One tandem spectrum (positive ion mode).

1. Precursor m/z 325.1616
S, > 40 % at m/z 325.1613 [C15H26NaO6+ precursor], 293.2109, 275.2005, 237.1094 [C11H18NaO4+ (loss of C4H8O2)], 215.1276 [C11H19O4+ (loss of C4H7NaO2)], 109.1015 [C8H13+], 95.0860 [C7H11+], 93.0703 [C7H9+], 81.0704 [C6H9+].
M, 10–40 % at m/z 151.1117 [C10H15O+ (loss of C5H11NaO5)], 133.1013 [C10H13+ (loss of C5H13NaO6)], 125.0962 [C8H13O+], 121.1013 [C9H13+], 119.0494 [C8H7O+], 107.0859 [C8H11+], 95.0496 [C6H7O+], 91.0547 [C7H7+], 79.0548 [C6H7+].
-> Ion formula C15H26NaO6+; adduct and structure open. A better scan would help confirm this. (p = 0.93). RT 716 s.

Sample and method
Instrument: Q Exactive
Study design: Streptomyces sp. 11-1-2, a potato scab pathogen, was cultured on two nutrient-rich agar media to profile its specialized metabolites, including the phytotoxins nigericin and geldanamycin. Extracts from strain cultures were compared with medium-only controls.
Run type: medium control
Medium: modified maltose-yeast extract-malt extract agar
Project: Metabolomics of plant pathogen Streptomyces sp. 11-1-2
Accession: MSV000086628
